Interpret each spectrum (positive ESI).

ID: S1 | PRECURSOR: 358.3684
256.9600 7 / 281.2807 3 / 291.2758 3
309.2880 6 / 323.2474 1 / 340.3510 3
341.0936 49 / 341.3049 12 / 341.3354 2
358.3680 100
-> Best ion formula, uncertain: C22H48NO2+. RT 3.7 min.

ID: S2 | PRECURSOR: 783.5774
184.0725 6 <C9H12O4+•> / 393.2981 33 / 413.2666 16
765.5237 1 / 783.5689 100 <C46H80NaO8+ precursor>
-> Ion C46H80NaO8+, likely [M+Na]+ of C46H80O8; structure open. RT 4.3 min.

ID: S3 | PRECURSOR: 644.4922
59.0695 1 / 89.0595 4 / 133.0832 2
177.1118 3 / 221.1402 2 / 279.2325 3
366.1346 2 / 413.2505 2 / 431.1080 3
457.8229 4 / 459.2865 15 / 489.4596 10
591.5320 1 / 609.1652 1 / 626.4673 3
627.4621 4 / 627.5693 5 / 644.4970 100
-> Best ion formula, uncertain: C32H70NO11+. RT 3.7 min.

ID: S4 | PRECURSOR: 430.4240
153.1257 5 / 171.1340 4 / 181.1612 4
199.1732 4 / 205.1971 5 / 209.1924 9
227.1987 4 / 255.2381 4 / 263.2416 4
311.3008 12 / 325.3132 6 / 345.3197 5
359.3648 10 <C26H47+ loss of H9NO3> / 377.3441 5 / 377.3751 34
395.3533 9 / 395.3866 100 <C26H51O2+ loss of H2O + NH3> / 413.3571 17
-> Best ion formula, uncertain: C26H56NO3+. RT 3.7 min.

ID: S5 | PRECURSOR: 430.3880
59.0622 2 / 98.0962 1 <C6H12N+> / 156.1368 2
174.1479 8 <C9H20NO2+> / 297.2799 11 <C19H37O2+ loss of C6H15NO2> / 381.3315 1
395.3530 2 <C25H47O3+ loss of H2O + NH3> / 412.3799 1 <C25H50NO3+ loss of H2O> / 413.3599 4 <C25H49O4+ loss of NH3>
430.3864 100 <C25H52NO4+ precursor>
-> Best ion formula, uncertain: C25H52NO4+. This scan alone may not settle the call. RT 4.2 min.

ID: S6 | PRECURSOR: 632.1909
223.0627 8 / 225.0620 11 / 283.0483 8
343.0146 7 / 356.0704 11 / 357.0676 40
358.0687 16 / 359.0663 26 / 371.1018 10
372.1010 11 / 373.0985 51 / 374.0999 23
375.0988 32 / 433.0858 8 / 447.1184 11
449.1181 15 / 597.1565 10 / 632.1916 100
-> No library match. No formula scored well. Mass differences fit H2O + NH3 to 597.1565. RT 3.9 min.

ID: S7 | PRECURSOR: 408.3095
71.0868 3 / 113.1336 3 / 149.0231 100 <C8H5O3+>
167.0332 16 <C8H7O4+> / 261.1494 4 / 279.1584 12 <C16H23O4+ loss of C8H19N>
391.2843 65 <C24H39O4+ loss of NH3>
-> Ion C24H42NO4+, likely [M+NH4]+ of C24H38O4; structure open. Class: Benzene and substituted derivatives. RT 4.1 min.
Candidates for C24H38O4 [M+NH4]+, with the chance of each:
  Bis(2-ethylhexyl) terephthalate, CCCCC(CC)COC(=O)c1ccc(C(=O)OCC(CC)CCCC)cc1: 0.30
  bis(2-ethylhexyl) benzene-1,3-dicarboxylate, CCCCC(CC)COC(=O)c1cccc(C(=O)OCC(CC)CCCC)c1: 0.09
  dioctyl benzene-1,4-dicarboxylate, CCCCCCCCOC(=O)c1ccc(C(=O)OCCCCCCCC)cc1: 0.06
  bis(6-methylheptyl) benzene-1,3-dicarboxylate, CC(C)CCCCCOC(=O)c1cccc(C(=O)OCCCCCC(C)C)c1: 0.04
  dioctyl benzene-1,3-dicarboxylate, CCCCCCCCOC(=O)c1cccc(C(=O)OCCCCCCCC)c1: 0.04
  something else: 0.47

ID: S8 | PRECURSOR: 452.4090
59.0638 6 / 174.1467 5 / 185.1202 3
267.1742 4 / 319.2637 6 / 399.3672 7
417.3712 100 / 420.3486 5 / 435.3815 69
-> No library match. Tentative formulas, best first: C28H54NO3+, score 0.94. Assuming C28H54NO3+: peaks explained: 435.3815 C28H51O3+, 417.3712 C28H49O2+. Mass differences fit NH3 to 435.3815, H2O + NH3 to 417.3712. RT 4.0 min.

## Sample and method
Study design: Tibialis anterior muscle from wild type mice and mdx/mTR mice, a model of muscular dystrophy, was profiled by metabolomics and shotgun lipidomics. The two genotype groups (6 mice each) are compared.
Method: positive mode
Run type: pooled QC
Title: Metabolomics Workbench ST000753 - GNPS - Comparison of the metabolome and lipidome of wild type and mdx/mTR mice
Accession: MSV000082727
